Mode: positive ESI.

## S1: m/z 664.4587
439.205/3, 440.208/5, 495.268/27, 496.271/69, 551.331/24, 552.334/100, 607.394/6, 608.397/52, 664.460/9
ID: Ion formula probably C42H64O4P+. What was isolated is the M+1 isotope of that ion. It comes off at 21.3 min.

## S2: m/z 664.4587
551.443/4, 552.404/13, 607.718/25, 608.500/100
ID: Ion formula probably C42H64O4P+. What was isolated is the M+1 isotope of that ion. It comes off at 21.3 min.

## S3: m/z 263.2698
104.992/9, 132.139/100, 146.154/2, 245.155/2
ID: Ion formula probably C14H35N2O2+. (p = 0.74). It comes off at 21.4 min.
Peak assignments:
- 132.139 = C7H18NO+

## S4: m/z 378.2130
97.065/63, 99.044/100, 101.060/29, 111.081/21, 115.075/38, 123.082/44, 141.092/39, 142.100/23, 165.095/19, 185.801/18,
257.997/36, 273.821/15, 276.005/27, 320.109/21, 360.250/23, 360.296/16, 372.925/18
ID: Ion formula probably C17H32NO8+. This spectrum alone may not be enough to confirm it. (p = 0.67). It comes off at 21.4 min.
Peak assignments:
- 97.065 = C6H9O+
- 99.044 = C5H7O2+
- 101.060 = C5H9O2+
- 111.081 = C7H11O+
- 115.075 = C6H11O2+
- 123.082 = C8H11O+
- 141.092 = C8H13O2+

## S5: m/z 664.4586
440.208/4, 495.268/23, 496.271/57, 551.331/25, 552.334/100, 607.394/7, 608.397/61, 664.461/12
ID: Ion formula probably C42H64O4P+. What was isolated is the M+1 isotope of that ion. It comes off at 21.4 min.

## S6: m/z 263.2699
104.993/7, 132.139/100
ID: Ion formula probably C14H35N2O2+. (p = 0.74). It comes off at 21.5 min.
Peak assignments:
- 132.139 = C7H18NO+

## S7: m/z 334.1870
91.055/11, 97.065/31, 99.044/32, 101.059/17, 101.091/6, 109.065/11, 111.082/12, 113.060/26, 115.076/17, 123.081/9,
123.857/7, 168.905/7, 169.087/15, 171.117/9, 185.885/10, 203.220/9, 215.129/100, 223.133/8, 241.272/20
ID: Ion formula probably C15H28NO7+. A better scan would help confirm this. (p = 0.79). It comes off at 21.5 min.
Peak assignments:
- 91.055 = C7H7+
- 97.065 = C6H9O+
- 99.044 = C5H7O2+
- 101.059 = C5H9O2+
- 109.065 = C7H9O+
- 111.082 = C7H11O+
- 113.060 = C6H9O2+
- 115.076 = C6H11O2+
- 123.081 = C8H11O+
- 171.117 = C13H15+
- 215.129 = C11H19O4+
- 223.133 = C13H19O3+

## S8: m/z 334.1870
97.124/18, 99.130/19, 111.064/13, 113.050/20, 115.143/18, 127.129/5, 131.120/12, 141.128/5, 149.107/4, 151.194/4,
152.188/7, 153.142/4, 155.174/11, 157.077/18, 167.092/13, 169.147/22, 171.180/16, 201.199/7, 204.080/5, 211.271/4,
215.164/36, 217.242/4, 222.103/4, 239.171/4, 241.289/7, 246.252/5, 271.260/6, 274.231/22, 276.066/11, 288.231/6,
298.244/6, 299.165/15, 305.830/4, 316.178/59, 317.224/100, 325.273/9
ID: Ion formula probably C15H28NO7+. A better scan would help confirm this. It comes off at 21.5 min.

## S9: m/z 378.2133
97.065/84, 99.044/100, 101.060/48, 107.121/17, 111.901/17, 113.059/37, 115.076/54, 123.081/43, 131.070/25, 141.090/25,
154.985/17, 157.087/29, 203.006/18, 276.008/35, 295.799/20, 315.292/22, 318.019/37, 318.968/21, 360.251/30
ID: Ion formula probably C17H32NO8+. This spectrum alone may not be enough to confirm it. (p = 0.72). It comes off at 21.5 min.
Peak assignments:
- 97.065 = C6H9O+
- 99.044 = C5H7O2+
- 101.060 = C5H9O2+
- 113.059 = C6H9O2+
- 115.076 = C6H11O2+
- 123.081 = C8H11O+
- 131.070 = C6H11O3+
- 141.090 = C8H13O2+
- 157.087 = C8H13O3+

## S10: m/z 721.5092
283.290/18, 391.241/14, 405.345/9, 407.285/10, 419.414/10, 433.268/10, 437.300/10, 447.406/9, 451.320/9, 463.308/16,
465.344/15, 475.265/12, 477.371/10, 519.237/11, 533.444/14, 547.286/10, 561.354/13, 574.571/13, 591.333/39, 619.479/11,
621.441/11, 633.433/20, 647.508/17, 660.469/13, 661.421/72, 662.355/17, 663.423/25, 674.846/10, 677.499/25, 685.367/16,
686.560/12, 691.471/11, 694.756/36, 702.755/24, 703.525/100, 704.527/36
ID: Ion formula probably C38H73O12+. A better scan would help confirm this. It comes off at 21.6 min.

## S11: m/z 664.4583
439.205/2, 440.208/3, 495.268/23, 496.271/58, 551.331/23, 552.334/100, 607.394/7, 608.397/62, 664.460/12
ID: Ion formula probably C42H64O4P+. What was isolated is the M+1 isotope of that ion. It comes off at 21.6 min.

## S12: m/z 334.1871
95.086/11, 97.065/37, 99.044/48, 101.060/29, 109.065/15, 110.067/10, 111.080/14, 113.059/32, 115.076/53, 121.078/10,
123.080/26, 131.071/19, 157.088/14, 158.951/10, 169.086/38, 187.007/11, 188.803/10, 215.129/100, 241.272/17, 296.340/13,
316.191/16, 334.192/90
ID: Ion formula probably C15H28NO7+. A better scan would help confirm this. (p = 0.79). It comes off at 21.7 min.
Peak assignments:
- 95.086 = C7H11+
- 97.065 = C6H9O+
- 99.044 = C5H7O2+
- 101.060 = C5H9O2+
- 109.065 = C7H9O+
- 111.080 = C7H11O+
- 113.059 = C6H9O2+
- 115.076 = C6H11O2+
- 123.080 = C8H11O+
- 131.071 = C6H11O3+
- 169.086 = C9H13O3+
- 215.129 = C11H19O4+

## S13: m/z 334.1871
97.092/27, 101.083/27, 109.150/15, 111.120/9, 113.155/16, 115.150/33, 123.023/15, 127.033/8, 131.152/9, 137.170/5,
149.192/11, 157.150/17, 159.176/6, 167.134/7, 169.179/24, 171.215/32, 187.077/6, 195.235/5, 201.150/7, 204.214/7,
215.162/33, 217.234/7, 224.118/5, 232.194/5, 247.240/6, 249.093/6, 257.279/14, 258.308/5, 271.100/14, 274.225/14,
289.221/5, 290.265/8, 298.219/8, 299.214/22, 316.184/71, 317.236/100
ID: Ion formula probably C15H28NO7+. A better scan would help confirm this. It comes off at 21.7 min.

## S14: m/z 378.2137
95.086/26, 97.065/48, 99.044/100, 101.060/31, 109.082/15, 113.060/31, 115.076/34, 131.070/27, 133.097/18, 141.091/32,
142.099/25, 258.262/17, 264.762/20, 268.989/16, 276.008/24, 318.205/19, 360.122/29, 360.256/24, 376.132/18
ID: Small ions: 141.091 C8H13O2+, 133.097 C5H13N2O2+, 115.076 C6H11O2+, 113.060 C6H9O2+, 101.060 C5H9O2+, 99.044 C5H7O2+, 97.065 C6H9O+, 95.086 C7H11+. Candidate ion formulas, none certain: C17H32NO8+, score 0.23. It comes off at 21.7 min.

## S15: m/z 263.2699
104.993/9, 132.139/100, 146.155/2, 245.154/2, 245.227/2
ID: Ion formula probably C14H35N2O2+. (p = 0.74). It comes off at 21.8 min.
Peak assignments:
- 132.139 = C7H18NO+

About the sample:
Mass spectrometer: LTQ Velos ETD
Run type: blank
Method: LC-MS/MS lipidomics positive mode
Data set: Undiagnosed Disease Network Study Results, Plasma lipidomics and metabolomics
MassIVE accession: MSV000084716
